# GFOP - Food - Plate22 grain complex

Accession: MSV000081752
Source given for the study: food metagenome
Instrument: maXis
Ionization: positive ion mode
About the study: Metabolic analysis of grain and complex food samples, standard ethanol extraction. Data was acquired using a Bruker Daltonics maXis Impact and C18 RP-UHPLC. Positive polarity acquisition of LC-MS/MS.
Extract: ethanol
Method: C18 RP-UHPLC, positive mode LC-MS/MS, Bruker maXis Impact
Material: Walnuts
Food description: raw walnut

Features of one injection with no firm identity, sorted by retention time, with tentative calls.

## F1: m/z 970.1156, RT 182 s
277.0334:999 = C13H9O7+,453.0088:379,303.0124:369,471.0186:291 = C21H11O13+,427.0284:218 = C20H11O11+,278.0382:165,454.0098:82,321.0280:63,304.0184:54,465.0630:53,472.0266:46,485.0303:44,483.0737:43,428.0328:38,615.0561:36,153.0177:33,445.0423:29,544.9781:26,455.0112:23,935.0615:22,953.0947:22,486.0528:21
Result: [M+NH4]+ of C41H28O27; a weak lead is O=C(O)c1cc(O)c(O)c(O)c1Oc1c(O)cc2c(c1O)-c1c(cc(O)c(O)c1O)C(=O)OC1C(COC2=O)OC(O)C2OC(=O)c3cc(O)c(O)c(O)c3-c3c(cc(O)c(O)c3O)C(=O)OC21 or something close to it. Likely class: Tannins. Estimated probability 0.52.

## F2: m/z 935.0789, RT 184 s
453.0093:999,303.0132:773,277.0337:712 = C13H9O7+,427.0305:681 = C20H11O11+,471.0194:340 = C21H11O13+,345.0242:243 = C16H9O9+,454.0128:209,153.0172:140 = C7H5O4+,445.0398:135 = C20H13O12+,428.0335:134,409.0185:127,278.0364:107,304.0176:100,615.0638:73,472.0214:66,259.0251:58,455.0145:51,261.0390:49 = C13H9O6+,260.0308:45,429.0394:39,932.0881:36,346.0301:36
Result: [M+H]+ of C41H26O26; a weak lead is O=C1Oc2cc3c(c(O)c2O)-c2c(cc(O)c(O)c2O)C(=O)OC2C(O)OC4COC(=O)c5cc(c(O)c(O)c5-c5c(cc(O)c(O)c5O)C(=O)OC4C2OC3=O)Oc2c1cc(O)c(O)c2O or something close to it. Likely class: Tannins. Estimated probability 0.51.

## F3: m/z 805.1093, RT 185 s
277.0338:999 = C13H9O7+,153.0177:412 = C7H5O4+,278.0374:136,303.0133:105,427.0304:77 = C20H11O11+,453.0107:49,297.0594:42 = C13H13O8+,321.0252:40,154.0212:37,471.0225:35,261.0403:31,467.0839:30,617.0818:29,279.0408:27,259.0249:25,237.0407:21,615.0684:20,304.0152:20,639.0583:17,363.0349:16,454.0107:15,233.0419:14
Result: Ion C34H29O23+, likely [M+H]+ of C34H28O23; structure open. Likely class: Tannins. Estimated probability 0.77.

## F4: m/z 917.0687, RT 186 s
303.0137:999,427.0298:920 = C20H11O11+,453.0096:757,428.0345:217,454.0125:186,409.0186:181,304.0171:148,615.0632:117,471.0185:51 = C21H11O13+,429.0362:42,616.0641:32,109.0291:31,153.0188:29,381.0237:29,305.0195:28,410.0224:28,277.0358:26,455.0179:24,127.0383:22,101.0232:21,434.9956:20,287.0208:19
Result: Ion C41H25O25+, likely [M+H-H2O]+ of C41H26O26; structure open. Likely class: Tannins. Estimated probability 0.89.
Structure candidates for C41H26O26 [M+H-H2O]+, most likely first: Alnusiin, O=C1OCC2OC(O)C3OC(=O)c4cc(O)c(O)c(O)c4-c4c(cc(O)c(O)c4O)C(=O)OC3C2OC(=O)c2cc(O)c(O)c3oc(=O)c4cc(O)c(c(O)c4c23)Oc2c1cc(O)c(O)c2O 0.07 | O=C1Oc2cc3c(c(O)c2O)-c2c(cc(O)c(O)c2O)C(=O)OC2C(O)OC4COC(=O)c5cc(c(O)c(O)c5-c5c(cc(O)c(O)c5O)C(=O)OC4C2OC3=O)Oc2c1cc(O)c(O)c2O 0.04 | not listed 0.89

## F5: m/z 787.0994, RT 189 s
277.0338:999 = C13H9O7+,153.0180:246 = C7H5O4+,278.0377:141,303.0135:88,259.0226:25,279.0389:21,237.0395:20,321.0221:16,304.0143:16,617.0778:13,154.0218:13,261.0374:12,233.0438:11,297.0582:10
Result: Ion C34H27O22+, likely [M+H]+ of C34H26O22; structure open. Likely class: Tannins. Estimated probability 0.97.
Structure candidates for C34H26O22 [M+H]+, most likely first: Tellimagrandin I, O=C(OC1C(O)OC2COC(=O)c3cc(O)c(O)c(O)c3-c3c(cc(O)c(O)c3O)C(=O)OC2C1OC(=O)c1cc(O)c(O)c(O)c1)c1cc(O)c(O)c(O)c1 0.11 | O=C(OCC1OC(OC(=O)c2cc(O)c(O)c(O)c2)C(O)C2OC(=O)c3cc(O)c(O)c(O)c3-c3c(cc(O)c(O)c3O)C(=O)OC12)c1cc(O)c(O)c(O)c1 0.04 | not listed 0.85

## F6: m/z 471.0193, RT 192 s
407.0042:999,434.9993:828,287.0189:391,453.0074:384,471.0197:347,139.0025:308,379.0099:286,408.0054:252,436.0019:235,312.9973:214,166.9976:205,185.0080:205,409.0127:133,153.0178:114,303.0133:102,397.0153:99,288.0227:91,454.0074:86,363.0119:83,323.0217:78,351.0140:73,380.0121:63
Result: Ion formula C21H11O13+; adduct and structure open. Estimated probability 0.99.

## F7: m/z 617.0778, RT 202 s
153.0182:999 = C7H5O4+,277.0337:581 = C13H9O7+,540.0065:455,303.0131:256,477.9905:193,558.0160:182,475.9941:119,455.9869:107,154.0221:95,393.9698:88,278.0378:81,413.9758:58,331.9565:58,415.9728:53,289.9434:41,304.0166:40,259.0232:36,351.9629:35,276.0271:30,127.0396:28,457.9831:28,447.0562:26
Result: Likely Corilagin, O=C(OC1OC2COC(=O)c3cc(O)c(O)c(O)c3-c3c(cc(O)c(O)c3O)C(=O)OC(C2O)C1O)c1cc(O)c(O)c(O)c1 or a close isomer (C27H22O18, [M+H-H2O]+). Likely class: Tannins. Estimated probability 0.72.
Structure candidates for C27H22O18 [M+H-H2O]+, most likely first: Corilagin, O=C(OC1OC2COC(=O)c3cc(O)c(O)c(O)c3-c3c(cc(O)c(O)c3O)C(=O)OC(C2O)C1O)c1cc(O)c(O)c(O)c1 0.31 | not listed 0.69

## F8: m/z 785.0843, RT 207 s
277.0342:999 = C13H9O7+,278.0375:138,303.0136:104,785.0825:42 = C34H25O22+ (precursor),153.0179:36,259.0235:26,279.0394:22,321.0255:19,447.0554:16,304.0177:14,429.0454:12,345.0221:11
Result: Ion C34H25O22+, likely [M+H]+ of C34H24O22; structure open. Likely class: Tannins. Estimated probability 0.98.
Structure candidates for C34H24O22 [M+H]+, most likely first: Pedunculagin, O=C1OCC2OC(O)C3OC(=O)c4cc(O)c(O)c(O)c4-c4c(cc(O)c(O)c4O)C(=O)OC3C2OC(=O)c2cc(O)c(O)c(O)c2-c2c1cc(O)c(O)c2O 0.30 | not listed 0.70

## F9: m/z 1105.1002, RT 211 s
427.0301:999 = C20H11O11+,453.0096:842,471.0201:828 = C21H11O13+,597.0520:520,615.0632:424,277.0344:250 = C13H9O7+,428.0332:198,454.0136:190,472.0216:181,153.0184:157 = C7H5O4+,598.0549:133,303.0142:109,616.0643:107,935.0797:81 = C41H27O26+,623.0310:64 = C28H15O17+,445.0398:55 = C20H13O12+,917.0696:45,473.0277:45,429.0372:44,599.0597:42,936.0816:38,261.0379:35
Result: Tentative composition C48H33O31+. This ion alone may not settle the call. Estimated probability 0.65.

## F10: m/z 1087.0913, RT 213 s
153.0189:999 = C7H5O4+,453.0081:924,427.0310:727,471.0197:461 = C21H11O13+,597.0505:448,615.0642:275,454.0148:189,345.0225:186 = C16H9O9+,785.0806:185,445.0417:183,261.0381:169 = C13H9O6+,472.0211:156,428.0326:152,277.0346:145 = C13H9O7+,598.0555:131,303.0141:110,786.0856:110 = C41H22O17+•,616.0692:102,154.0222:89,127.0370:62,617.0749:58,297.0610:49 = C13H13O8+
Result: Ion C48H31O30+, likely [M+H]+ of C48H30O30; structure open. Likely class: Tannins. Estimated probability 0.78.

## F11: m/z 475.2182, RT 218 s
149.0958:999 = C10H13O+,209.1534:886 = C13H21O2+,125.0959:351 = C8H13O+,191.1430:304 = C13H19O+,153.0906:204 = C9H13O2+,151.1114:199 = C10H15O+,210.1566:143,135.0804:115 = C9H11O+,163.1488:111 = C12H19+,149.1316:109 = C11H17+,150.0999:95,127.0394:73 = C6H7O3+,121.1008:62 = C9H13+,173.1331:62 = C13H17+,137.0956:57 = C9H13O+,154.0952:57,192.1455:48,126.0986:40,227.1661:37,145.0489:36,303.0118:35,107.0845:35
Result: Ion C22H35O11+, likely [M+H]+ of C22H34O11; structure open. Estimated probability 0.81.

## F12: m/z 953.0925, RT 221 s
277.0338:999 = C13H9O7+,427.0306:196 = C20H11O11+,278.0370:149,453.0100:141,303.0143:121,471.0193:95 = C21H11O13+,153.0184:84 = C7H5O4+,953.0873:72 = C41H29O27+ (precursor),445.0396:55 = C20H13O12+,321.0252:37,472.0215:36,429.0455:36,615.0637:35,345.0260:32,428.0323:31,259.0218:30,447.0555:27,597.0508:26,127.0391:24,385.0602:22,304.0172:21,305.0294:18
Result: [M+H]+ of C41H28O27; a weak lead is O=C(O)c1cc(O)c(O)c(O)c1Oc1cc2c(c(O)c1O)-c1c(cc(O)c(O)c1O)C(=O)OCC1OC(O)C3OC(=O)c4cc(O)c(O)c(O)c4-c4c(cc(O)c(O)c4O)C(=O)OC3C1OC2=O or something close to it. Likely class: Tannins. Estimated probability 0.52.

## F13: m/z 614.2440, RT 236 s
146.0599:999 = C9H8NO+,181.1213:397 = C11H17O2+,153.0167:334,227.1257:307,209.1164:298 = C12H17O3+,163.1110:205 = C11H15O+,190.0494:199 = C10H8NO3+,191.1064:189 = C12H15O2+,147.0628:119,127.0389:110 = C6H7O3+,153.0898:81,208.0623:59,210.1201:58,303.0132:56,453.0124:52,182.1290:51,371.1682:49 = C18H27O8+,427.0319:41,245.1404:40,135.1153:37,219.0867:37,277.0324:35
Result: Tentative composition C28H40NO14+. Estimated probability 0.79.

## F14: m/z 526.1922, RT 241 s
146.0580:999,157.0857:726 = C8H13O3+,129.0909:598 = C7H13O2+,153.0166:403,303.0127:212,281.0727:195,394.9897:193,155.0731:170 = C11H9N+•
Result: Tentative composition C24H32NO12+. Estimated probability 0.66.

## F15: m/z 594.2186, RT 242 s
165.0908:999 = C10H13O2+,161.0958:782 = C11H13O+,207.1015:454 = C12H15O3+,137.0959:379 = C9H13O+,146.0597:310 = C9H8NO+,189.0909:304 = C12H13O2+,369.1542:136 = C18H25O8+,166.0941:123,179.1066:121 = C11H15O2+,387.1649:116 = C18H27O9+,147.0798:112 = C10H11O+,162.0990:98,143.0850:59 = C11H11+,208.1041:59,225.1120:57 = C12H17O4+,190.0502:51 = C10H8NO3+,107.0489:46 = C7H7O+,109.1012:43 = C8H13+,133.1008:40 = C10H13+,190.0939:39,138.0993:39,163.1113:31
Result: Likely CC(=CC=CCC(C)C(O)CC(=O)O)C(=O)OCC1OC(OC2(C(=O)O)CC(=O)Nc3ccccc32)C(O)C(O)C1O or a close isomer (C28H35NO13, [M+H]+). Estimated probability 0.74.
Structure candidates for C28H35NO13 [M+H]+, most likely first: CC(=CC=CCC(C)C(O)CC(=O)O)C(=O)OCC1OC(OC2(C(=O)O)CC(=O)Nc3ccccc32)C(O)C(O)C1O 0.74 | not listed 0.26

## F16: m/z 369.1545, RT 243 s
137.0963:999 = C9H13O+,133.1014:934 = C10H13+,135.1166:440 = C10H15+,191.1424:290 = C13H19O+,109.1013:245 = C8H13+,149.1327:225 = C11H17+,193.1573:216,135.0807:211 = C9H11O+,211.1710:197,175.1474:154 = C13H19+,151.1481:120 = C11H19+,121.1005:106 = C9H13+,151.1127:105,107.0853:80 = C8H11+,134.1036:72,119.0840:63,173.1302:60,123.0809:57 = C8H11O+,163.1458:55,138.1001:53,109.0657:53,123.1170:52 = C9H15+
Result: Tentative composition C18H25O8+. Estimated probability 0.79.

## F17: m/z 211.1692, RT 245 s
109.1013:999 = C8H13+,123.0805:420 = C8H11O+ loss of C5H12O,95.0865:354,107.0851:306 = C8H11+,135.1155:306,151.1125:290 = C10H15O+ loss of C3H8O,137.0964:196 = C9H13O+ loss of C4H10O,109.0646:196 = C7H9O+,105.0704:190 = C8H9+,133.1017:179 = C10H13+ loss of C3H10O2,93.0689:166 = C7H9+,123.1174:163 = C9H15+ loss of C4H8O2,81.0710:156,119.0854:146,151.1463:126,121.1009:122 = C9H13+ loss of C4H10O2,95.0505:101,91.0553:97,79.0548:96 = C6H7+,67.0546:82 = C5H7+,110.1039:78,149.1320:73 = C11H17+ loss of C2H6O2
Result: Ion C13H23O2+, likely [M+H]+ of C13H22O2; structure open. Estimated probability 0.80.

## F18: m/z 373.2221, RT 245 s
135.1164:999 = C10H15+,193.1583:787 = C13H21O+,109.1011:752 = C8H13+,211.1693:684 = C13H23O2+,175.1479:486 = C13H19+,151.1477:331 = C11H19+,137.0959:313 = C9H13O+,133.1008:192 = C10H13+,151.1115:171 = C10H15O+,119.0847:161 = C9H11+,149.1320:142 = C11H17+,95.0855:133 = C7H11+,123.0801:122 = C8H11O+,123.1164:116 = C9H15+,194.1624:101,107.0855:100 = C8H11+,136.1199:97,121.1010:93 = C9H13+,212.1729:85,165.1634:81 = C12H21+,109.0640:79 = C7H9O+,153.1274:77 = C10H17O+
Result: Ion C19H33O7+, likely [M+H]+ of C19H32O7; structure open. Likely class: Fatty Acyls. Estimated probability 0.98.
Structure candidates for C19H32O7 [M+H]+, most likely first: CC1=CC(=O)CC(C)(C)C1CCC(C)OC1OC(CO)C(O)C(O)C1O 0.12 | not listed 0.88

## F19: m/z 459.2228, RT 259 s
135.1162:999 = C10H15+,193.1586:777 = C13H21O+,109.1014:626 = C8H13+,211.1685:541 = C13H23O2+,175.1481:461 = C13H19+,137.0958:404 = C9H13O+,133.1009:375 = C10H13+,151.1474:301 = C11H19+,149.1322:165 = C11H17+,119.0853:153 = C9H11+,151.1118:130 = C10H15O+,107.0857:116 = C8H11+,153.1271:115 = C10H17O+,123.0804:113 = C8H11O+,191.1432:107 = C13H19O+,194.1612:103,121.1009:103 = C9H13+,136.1201:102,95.0856:91 = C7H11+,212.1729:86,109.0646:81 = C7H9O+,127.0392:80 = C6H7O3+
Result: [M+H]+ of C22H34O10; a weak lead is CC1=CC(=O)CC(C)(C)C1CCC(C)OC1OC(COC(=O)CC(=O)O)C(O)C(O)C1O or something close to it. Likely class: Fatty Acyls. Estimated probability 0.68.
Structure candidates for C22H34O10 [M+H]+, most likely first: CC1=CC(=O)CC(C)(C)C1CCC(C)OC1OC(COC(=O)CC(=O)O)C(O)C(O)C1O 0.68 | not listed 0.32

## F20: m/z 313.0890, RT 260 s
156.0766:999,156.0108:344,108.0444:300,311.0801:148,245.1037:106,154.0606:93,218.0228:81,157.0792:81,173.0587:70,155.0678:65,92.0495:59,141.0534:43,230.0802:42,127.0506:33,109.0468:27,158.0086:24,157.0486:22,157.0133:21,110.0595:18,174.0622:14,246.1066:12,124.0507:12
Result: Low-mass fragments fit 156.0766 C6H10N3O2+, 154.0606 C6H8N3O2+, 108.0444 C6H6NO+, 92.0495 C6H6N+. Formula: undetermined. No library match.

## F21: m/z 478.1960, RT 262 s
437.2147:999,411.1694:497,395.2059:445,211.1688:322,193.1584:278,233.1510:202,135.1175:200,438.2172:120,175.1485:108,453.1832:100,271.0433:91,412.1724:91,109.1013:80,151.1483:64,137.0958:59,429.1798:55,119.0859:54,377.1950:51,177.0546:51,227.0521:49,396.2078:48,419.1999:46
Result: Low-mass fragments fit 151.1483 C11H19+, 137.0958 C9H13O+, 119.0859 C9H11+, 109.1013 C8H13+. Formula: undetermined. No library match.

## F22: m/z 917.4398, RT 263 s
277.0344:999 = C13H9O7+,211.1693:651 = C13H23O2+,427.0290:595 = C20H11O11+,453.0123:487,303.0125:371,153.0180:267 = C7H5O4+,428.0320:166,212.1702:120,471.0199:100 = C21H11O13+,411.0345:89 = C20H11O10+,597.0518:79,278.0360:75,175.1493:75,304.0117:73,429.0464:72,454.0140:69,328.9957:67,409.0159:66,615.0590:57,383.0411:53,193.1578:52 = C13H21O+,385.0510:51
Result: Tentative composition C44H69O20+. This ion alone may not settle the call. Estimated probability 0.60.
